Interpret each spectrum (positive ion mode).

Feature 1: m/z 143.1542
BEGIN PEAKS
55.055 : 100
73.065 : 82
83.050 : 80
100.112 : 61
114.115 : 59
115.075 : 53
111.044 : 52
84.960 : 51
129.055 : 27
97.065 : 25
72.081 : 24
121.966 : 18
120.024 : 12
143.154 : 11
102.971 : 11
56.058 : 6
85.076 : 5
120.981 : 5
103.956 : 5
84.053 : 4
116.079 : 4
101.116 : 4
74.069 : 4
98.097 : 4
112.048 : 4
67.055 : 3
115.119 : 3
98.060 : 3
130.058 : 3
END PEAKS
Ion C8H19N2+, likely [M+H]+ of C8H18N2; structure open. Much of the strong signal is not assigned to this ion. RT 3.2 min.

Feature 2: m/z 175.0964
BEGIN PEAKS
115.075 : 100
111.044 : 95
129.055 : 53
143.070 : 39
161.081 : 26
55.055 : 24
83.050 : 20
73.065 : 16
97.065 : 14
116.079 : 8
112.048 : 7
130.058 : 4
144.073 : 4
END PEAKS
[M+H]+ of C8H14O4, probably Dimethyl adipate, COC(=O)CCCCC(=O)OC. Class: Fatty Acyls. RT 3.2 min.
Peaks:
55.055 C4H7+
73.065 C4H9O+
83.050 C5H7O+ loss of C3H8O3
97.065 C6H9O+ loss of C2H6O3
111.044 C6H7O2+ loss of C2H8O2
115.075 C6H11O2+ (piece *CCCCC(=O)OC)
129.055 C6H9O3+ loss of C2H6O
143.070 C7H11O3+ loss of CH4O
161.081 C7H13O4+ loss of CH2
Ranked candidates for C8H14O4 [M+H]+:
Dimethyl adipate, COC(=O)CCCCC(=O)OC, p=77%
not listed, p=23%

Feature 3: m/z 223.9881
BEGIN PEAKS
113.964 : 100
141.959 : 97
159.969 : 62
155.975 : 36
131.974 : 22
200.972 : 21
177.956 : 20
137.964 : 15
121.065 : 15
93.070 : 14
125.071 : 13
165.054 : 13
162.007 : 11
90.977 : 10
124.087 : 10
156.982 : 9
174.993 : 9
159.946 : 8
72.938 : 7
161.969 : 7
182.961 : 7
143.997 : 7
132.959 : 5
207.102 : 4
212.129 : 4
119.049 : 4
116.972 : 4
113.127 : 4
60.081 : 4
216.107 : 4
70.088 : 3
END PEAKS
Likely inorganic or metal-containing ion. RT 3.2 min.

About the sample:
Organism or sample type: Homo sapiens
Instrument: Q Exactive
This injection: material: blood plasma
Data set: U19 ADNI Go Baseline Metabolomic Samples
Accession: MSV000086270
